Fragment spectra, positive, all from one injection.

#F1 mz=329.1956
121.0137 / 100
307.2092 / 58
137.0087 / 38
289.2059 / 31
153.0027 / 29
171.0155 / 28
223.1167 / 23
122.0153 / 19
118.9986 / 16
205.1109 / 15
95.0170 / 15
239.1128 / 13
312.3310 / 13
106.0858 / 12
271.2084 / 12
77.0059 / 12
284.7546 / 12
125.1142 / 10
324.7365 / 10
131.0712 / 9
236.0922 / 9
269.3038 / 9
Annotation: No formula scored well. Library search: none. RT 409 s.

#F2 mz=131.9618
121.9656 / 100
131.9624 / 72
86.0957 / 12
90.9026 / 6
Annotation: Reads as inorganic or metal-containing ion. This scan alone may not settle the call. Confidence 0.55. RT 419 s.

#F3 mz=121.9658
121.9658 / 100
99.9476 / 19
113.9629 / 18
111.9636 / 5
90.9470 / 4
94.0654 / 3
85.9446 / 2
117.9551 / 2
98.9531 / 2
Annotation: Reads as inorganic or metal-containing ion. Confidence 0.80. RT 421 s.

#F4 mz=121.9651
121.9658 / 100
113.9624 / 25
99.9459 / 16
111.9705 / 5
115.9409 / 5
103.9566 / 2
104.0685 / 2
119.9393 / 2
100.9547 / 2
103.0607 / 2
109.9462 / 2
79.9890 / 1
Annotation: Reads as inorganic or metal-containing ion. Confidence 0.80. RT 419 s.

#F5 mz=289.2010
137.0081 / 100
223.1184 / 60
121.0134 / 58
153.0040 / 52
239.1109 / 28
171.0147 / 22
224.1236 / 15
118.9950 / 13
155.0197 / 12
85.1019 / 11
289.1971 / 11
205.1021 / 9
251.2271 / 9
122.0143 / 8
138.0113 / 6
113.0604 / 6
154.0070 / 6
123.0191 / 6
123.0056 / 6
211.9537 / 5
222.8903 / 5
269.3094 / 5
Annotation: No formula scored well. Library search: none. RT 409 s.

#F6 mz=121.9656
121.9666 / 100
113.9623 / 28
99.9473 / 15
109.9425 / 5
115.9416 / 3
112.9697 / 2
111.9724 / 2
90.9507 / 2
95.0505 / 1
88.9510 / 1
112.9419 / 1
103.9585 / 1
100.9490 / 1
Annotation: Reads as inorganic or metal-containing ion. Confidence 0.80. RT 418 s.

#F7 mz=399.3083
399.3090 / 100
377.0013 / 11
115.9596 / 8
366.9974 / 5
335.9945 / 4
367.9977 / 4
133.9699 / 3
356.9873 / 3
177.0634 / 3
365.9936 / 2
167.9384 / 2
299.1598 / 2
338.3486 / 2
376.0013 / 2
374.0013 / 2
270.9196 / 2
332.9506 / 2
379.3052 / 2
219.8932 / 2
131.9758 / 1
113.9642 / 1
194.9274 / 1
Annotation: Ion formula probably C21H44NaO5+. Another ion of the same compound would help confirm this. RT 412 s.

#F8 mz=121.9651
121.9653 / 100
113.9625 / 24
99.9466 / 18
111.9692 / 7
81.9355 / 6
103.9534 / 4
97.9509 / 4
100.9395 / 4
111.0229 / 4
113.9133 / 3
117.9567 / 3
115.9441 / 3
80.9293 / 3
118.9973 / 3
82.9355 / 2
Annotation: Reads as inorganic or metal-containing ion. Confidence 0.80. RT 417 s.

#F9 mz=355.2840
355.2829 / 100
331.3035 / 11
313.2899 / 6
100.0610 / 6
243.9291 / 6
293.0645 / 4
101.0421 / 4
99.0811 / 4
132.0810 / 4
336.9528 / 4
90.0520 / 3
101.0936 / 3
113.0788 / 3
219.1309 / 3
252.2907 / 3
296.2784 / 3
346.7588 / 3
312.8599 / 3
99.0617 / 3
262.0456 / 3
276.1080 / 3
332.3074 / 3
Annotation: The ion is C21H39O4+. This scan alone may not settle the call. RT 407 s.

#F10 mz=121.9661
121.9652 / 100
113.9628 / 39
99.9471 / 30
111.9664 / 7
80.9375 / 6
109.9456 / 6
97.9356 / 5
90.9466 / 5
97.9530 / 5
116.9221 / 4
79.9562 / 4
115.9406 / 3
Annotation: Reads as inorganic or metal-containing ion. Confidence 0.80. RT 416 s.

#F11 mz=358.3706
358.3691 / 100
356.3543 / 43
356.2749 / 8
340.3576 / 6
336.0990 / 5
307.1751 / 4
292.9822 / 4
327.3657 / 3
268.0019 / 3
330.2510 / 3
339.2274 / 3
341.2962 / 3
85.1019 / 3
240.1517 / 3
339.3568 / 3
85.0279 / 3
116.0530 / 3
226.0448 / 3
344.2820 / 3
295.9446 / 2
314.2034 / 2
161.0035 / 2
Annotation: No formula scored well. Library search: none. RT 418 s.

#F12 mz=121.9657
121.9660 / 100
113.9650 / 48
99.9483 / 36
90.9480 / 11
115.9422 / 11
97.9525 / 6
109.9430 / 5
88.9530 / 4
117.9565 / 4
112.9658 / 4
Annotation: Reads as inorganic or metal-containing ion. Confidence 0.80. RT 406 s.

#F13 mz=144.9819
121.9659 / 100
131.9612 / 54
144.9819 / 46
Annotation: Reads as inorganic or metal-containing ion. Confidence 0.80. RT 421 s.

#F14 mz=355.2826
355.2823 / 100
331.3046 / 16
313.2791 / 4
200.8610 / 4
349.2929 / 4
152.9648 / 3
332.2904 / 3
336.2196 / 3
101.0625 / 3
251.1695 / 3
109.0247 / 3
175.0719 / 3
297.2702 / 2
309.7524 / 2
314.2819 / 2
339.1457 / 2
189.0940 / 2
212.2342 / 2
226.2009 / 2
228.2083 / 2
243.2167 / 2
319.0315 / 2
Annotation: Ion formula probably C21H39O4+. This scan alone may not settle the call. RT 408 s.

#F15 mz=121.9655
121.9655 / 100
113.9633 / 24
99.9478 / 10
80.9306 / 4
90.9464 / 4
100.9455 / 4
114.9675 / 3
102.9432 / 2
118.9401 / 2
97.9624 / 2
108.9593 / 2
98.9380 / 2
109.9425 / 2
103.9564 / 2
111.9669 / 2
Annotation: Reads as inorganic or metal-containing ion. Confidence 0.80. RT 419 s.

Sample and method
Instrument: maXis
Study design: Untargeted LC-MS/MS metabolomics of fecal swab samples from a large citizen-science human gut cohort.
This injection: run type: blank
Dataset: AmericanGut3K dataset
